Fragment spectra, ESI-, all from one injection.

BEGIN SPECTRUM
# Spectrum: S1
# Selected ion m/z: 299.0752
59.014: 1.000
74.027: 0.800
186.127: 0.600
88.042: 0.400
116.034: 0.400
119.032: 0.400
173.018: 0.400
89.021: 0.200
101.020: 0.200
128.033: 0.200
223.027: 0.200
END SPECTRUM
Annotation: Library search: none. No formula scored well. Low-mass fragments fit 116.034 C4H6NO3-, 59.014 C2H3O2-. RT 284 s.

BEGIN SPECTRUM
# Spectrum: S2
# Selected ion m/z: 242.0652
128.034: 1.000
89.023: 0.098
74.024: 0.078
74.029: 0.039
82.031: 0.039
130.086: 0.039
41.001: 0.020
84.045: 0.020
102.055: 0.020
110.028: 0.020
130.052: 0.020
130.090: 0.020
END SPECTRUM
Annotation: Ion formula probably C8H13NNaO6-. Another ion of the same compound would help confirm this. RT 284 s.
Peaks: 74.024 = C2H4NO2-; 89.023 = C3H5O3-

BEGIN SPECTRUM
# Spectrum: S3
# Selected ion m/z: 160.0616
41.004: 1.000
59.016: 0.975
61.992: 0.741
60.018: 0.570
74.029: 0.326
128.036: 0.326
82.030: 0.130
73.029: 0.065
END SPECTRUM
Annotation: Composition C6H10NO4-; not identified further. Some main peaks are unassigned, so the spectrum may be mixed. RT 286 s.

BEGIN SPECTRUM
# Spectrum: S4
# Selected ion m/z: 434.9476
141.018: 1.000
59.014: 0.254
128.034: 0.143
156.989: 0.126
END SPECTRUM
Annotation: Probably not a sample metabolite as such: salt cluster ion, C8H15O12PNaK2-. RT 286 s.

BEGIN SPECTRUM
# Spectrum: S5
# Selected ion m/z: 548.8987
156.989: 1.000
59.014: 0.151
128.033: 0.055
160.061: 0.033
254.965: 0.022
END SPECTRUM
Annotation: Probably not a sample metabolite as such: salt cluster ion, C6H8O14F6P2Na3-. RT 286 s.

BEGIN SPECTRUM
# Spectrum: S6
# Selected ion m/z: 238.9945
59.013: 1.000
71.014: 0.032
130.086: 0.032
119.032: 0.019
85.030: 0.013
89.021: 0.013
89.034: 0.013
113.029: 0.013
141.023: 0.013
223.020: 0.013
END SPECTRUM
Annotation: Probably not a sample metabolite as such: salt cluster ion, C4H9O8PNa-. RT 286 s.

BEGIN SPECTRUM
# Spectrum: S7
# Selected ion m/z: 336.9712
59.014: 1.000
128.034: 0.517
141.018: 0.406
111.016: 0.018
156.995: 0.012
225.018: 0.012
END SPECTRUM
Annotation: Probably not a sample metabolite as such: salt cluster ion, C8H12O8NaK2-. RT 287 s.

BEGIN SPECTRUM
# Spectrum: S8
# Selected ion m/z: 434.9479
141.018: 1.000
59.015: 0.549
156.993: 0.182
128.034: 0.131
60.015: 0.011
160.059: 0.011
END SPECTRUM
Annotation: Probably not a sample metabolite as such: salt cluster ion, C8H15O12PNaK2-. RT 287 s.

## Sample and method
Source: Homo sapiens
Acquired on: ABI Sciex 6600 TripleTOF
Study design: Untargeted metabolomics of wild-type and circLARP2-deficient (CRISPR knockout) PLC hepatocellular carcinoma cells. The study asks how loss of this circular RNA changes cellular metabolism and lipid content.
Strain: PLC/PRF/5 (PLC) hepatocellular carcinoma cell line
Material: Cultured cells
Genotype: circLARP2 knockout
Run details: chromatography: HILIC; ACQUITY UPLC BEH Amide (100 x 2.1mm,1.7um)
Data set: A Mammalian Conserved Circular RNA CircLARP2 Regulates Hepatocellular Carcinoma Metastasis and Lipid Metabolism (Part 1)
